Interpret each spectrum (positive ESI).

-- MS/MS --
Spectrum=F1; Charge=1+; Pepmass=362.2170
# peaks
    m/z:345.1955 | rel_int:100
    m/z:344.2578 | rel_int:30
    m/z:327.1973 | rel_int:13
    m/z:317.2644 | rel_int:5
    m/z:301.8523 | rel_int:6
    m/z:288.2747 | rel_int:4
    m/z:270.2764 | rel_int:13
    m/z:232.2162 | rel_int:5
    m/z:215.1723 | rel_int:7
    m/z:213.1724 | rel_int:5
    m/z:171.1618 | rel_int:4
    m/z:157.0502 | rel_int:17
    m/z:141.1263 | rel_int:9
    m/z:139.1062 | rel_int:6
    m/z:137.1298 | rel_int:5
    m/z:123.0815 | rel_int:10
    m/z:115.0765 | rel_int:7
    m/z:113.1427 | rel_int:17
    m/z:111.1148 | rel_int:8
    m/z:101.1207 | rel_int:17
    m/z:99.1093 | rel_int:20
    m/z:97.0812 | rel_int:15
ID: Ion formula C17H32NO7+; adduct and structure open. This scan alone may not settle the call. Eluted at 4.6 min.

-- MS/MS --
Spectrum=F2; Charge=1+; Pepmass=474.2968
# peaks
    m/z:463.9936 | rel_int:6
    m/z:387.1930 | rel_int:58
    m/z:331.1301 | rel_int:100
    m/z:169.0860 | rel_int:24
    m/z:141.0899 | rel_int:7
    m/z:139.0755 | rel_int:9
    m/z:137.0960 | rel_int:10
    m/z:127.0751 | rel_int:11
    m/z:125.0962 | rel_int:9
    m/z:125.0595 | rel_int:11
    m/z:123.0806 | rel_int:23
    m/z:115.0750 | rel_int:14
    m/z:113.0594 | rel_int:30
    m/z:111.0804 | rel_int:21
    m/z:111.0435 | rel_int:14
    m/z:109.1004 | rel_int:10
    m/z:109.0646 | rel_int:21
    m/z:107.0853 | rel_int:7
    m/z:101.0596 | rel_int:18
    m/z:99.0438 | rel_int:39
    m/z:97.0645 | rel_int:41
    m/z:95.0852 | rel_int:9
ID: Formula candidates: C24H45NO6P+, score 0.54. Under C24H45NO6P+: main product ions: 387.1930 C19H32O6P+, 331.1301 C15H24O6P+, 169.0860 C9H13O3+, 139.0755 C8H11O2+, 137.0960 C9H13O+, 127.0751 C7H11O2+, 125.0962 C8H13O+, 125.0595 C7H9O2+, 123.0806 C8H11O+, 115.0750 C6H11O2+, 113.0594 C6H9O2+, 111.0804 C7H11O+, 111.0435 C6H7O2+, 109.1004 C8H13+, 109.0646 C7H9O+, 107.0853 C8H11+, 101.0596 C5H9O2+, 99.0438 C5H7O2+, 97.0645 C6H9O+, 95.0852 C7H11+. Eluted at 4.6 min.

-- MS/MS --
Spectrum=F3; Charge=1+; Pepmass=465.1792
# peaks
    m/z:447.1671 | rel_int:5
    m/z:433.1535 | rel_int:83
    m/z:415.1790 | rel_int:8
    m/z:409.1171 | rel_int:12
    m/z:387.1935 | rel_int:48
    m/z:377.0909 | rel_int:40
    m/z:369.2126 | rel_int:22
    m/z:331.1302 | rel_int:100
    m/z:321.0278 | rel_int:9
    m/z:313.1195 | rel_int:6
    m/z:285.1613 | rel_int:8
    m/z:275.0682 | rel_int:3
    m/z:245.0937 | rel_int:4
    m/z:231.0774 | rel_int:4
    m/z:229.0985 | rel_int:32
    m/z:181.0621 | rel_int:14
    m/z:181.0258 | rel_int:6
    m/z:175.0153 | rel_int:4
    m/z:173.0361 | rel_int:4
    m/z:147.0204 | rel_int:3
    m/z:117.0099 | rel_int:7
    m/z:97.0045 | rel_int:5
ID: Formula candidates: C20H35O8P2+, score 0.68. The first would be C20H34O8P2 as [M+H]+. Under C20H35O8P2+: fragments: 447.1671 C20H33O7P2+, 433.1535 C19H31O7P2+, 409.1171 C16H27O8P2+, 377.0909 C15H23O7P2+, 321.0278 C11H15O7P2+, 313.1195 C15H22O5P+, 285.1613 C15H26O3P+, 245.0937 C11H18O4P+, 229.0985 C11H18O3P+, 181.0621 C6H14O4P+, 181.0258 C5H10O5P+, 175.0153 C6H8O4P+, 173.0361 C7H10O3P+, 97.0045 CH6O3P+. Mass differences fit CH4O to 433.1535, C4H8 to 409.1171. Eluted at 4.7 min.

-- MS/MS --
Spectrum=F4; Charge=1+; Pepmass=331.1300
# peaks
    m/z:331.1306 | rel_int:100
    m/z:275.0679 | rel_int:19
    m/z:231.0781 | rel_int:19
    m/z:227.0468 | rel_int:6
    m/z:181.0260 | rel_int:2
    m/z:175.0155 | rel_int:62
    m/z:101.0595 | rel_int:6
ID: Tentative composition C15H24O6P+. Estimated probability 0.50. Eluted at 4.7 min.
Fragment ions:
- 101.0595: C5H9O2+
- 175.0155: C6H8O4P+
- 227.0468: C10H12O4P+
- 231.0781: C10H16O4P+
- 275.0679: C11H16O6P+ (C4H8 lost)
- 331.1306: precursor
Ranked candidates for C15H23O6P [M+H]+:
- CCCCOP(=O)(OCC1(CO)COC1)Oc1ccccc1 (in silico) (0.15)
- none of these (0.85)

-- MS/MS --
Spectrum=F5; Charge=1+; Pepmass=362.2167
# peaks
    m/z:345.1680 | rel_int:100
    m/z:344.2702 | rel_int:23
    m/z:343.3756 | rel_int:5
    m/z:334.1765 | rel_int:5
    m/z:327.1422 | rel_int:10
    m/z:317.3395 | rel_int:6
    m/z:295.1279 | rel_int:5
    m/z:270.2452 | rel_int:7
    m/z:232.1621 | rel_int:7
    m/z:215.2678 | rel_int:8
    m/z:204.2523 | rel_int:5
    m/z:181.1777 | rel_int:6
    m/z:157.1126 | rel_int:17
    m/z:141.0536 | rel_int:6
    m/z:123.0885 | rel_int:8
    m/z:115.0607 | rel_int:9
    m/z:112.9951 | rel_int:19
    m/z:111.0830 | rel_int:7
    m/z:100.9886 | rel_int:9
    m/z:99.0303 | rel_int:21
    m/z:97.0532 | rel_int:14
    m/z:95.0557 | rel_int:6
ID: Ion formula C17H32NO7+; adduct and structure open. This scan alone may not settle the call. Much of the strong signal is not assigned to this ion. Eluted at 4.8 min.

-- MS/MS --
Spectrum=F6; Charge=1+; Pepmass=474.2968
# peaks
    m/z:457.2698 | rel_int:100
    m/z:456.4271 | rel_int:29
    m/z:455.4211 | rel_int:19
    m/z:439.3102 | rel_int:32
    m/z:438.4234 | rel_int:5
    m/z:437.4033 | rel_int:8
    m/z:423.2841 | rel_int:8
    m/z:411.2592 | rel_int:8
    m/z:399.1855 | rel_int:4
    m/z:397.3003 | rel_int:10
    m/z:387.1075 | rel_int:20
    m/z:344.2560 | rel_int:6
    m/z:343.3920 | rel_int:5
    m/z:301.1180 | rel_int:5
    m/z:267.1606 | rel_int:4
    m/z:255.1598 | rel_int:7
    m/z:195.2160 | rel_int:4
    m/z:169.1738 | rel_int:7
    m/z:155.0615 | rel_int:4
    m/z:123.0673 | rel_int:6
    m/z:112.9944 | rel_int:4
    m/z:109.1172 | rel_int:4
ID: Tentative composition C27H36N7O+. Estimated probability 0.53. Eluted at 4.8 min.
Fragment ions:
- 255.1598: C15H19N4+
- 267.1606: C16H19N4+
- 301.1180: C17H13N6+
- 344.2560: C18H30N7+
- 457.2698: C27H33N6O+ (NH3 lost)

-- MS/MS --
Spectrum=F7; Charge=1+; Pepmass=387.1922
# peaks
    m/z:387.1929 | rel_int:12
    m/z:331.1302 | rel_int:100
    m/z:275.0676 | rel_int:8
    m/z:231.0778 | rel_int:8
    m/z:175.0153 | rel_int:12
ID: Formula candidates: C19H32O6P+, score 0.55; C24H28NaO3+, score 0.09. The first would be C19H31O6P as [M+H]+. Under C19H32O6P+: main product ions: 331.1302 C15H24O6P+, 275.0676 C11H16O6P+, 231.0778 C10H16O4P+, 175.0153 C6H8O4P+. Mass differences fit C4H8 to 331.1302. Eluted at 4.9 min.

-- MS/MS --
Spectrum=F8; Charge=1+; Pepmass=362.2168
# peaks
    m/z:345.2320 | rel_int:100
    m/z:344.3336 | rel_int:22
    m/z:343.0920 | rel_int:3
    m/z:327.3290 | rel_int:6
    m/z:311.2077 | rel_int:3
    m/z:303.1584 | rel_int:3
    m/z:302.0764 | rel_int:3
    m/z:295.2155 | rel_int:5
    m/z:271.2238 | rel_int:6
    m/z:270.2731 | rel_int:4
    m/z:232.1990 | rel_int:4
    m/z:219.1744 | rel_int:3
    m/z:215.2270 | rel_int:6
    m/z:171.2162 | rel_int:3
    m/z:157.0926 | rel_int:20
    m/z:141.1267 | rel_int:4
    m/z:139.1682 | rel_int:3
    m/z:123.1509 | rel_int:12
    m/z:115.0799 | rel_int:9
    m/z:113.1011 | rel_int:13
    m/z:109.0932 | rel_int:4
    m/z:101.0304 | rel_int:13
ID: Ion formula C17H32NO7+; adduct and structure open. This scan alone may not settle the call. Much of the strong signal is not assigned to this ion. Eluted at 4.9 min.

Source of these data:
Sample origin: Homo sapiens
Mass spectrometer: LTQ Velos ETD
Study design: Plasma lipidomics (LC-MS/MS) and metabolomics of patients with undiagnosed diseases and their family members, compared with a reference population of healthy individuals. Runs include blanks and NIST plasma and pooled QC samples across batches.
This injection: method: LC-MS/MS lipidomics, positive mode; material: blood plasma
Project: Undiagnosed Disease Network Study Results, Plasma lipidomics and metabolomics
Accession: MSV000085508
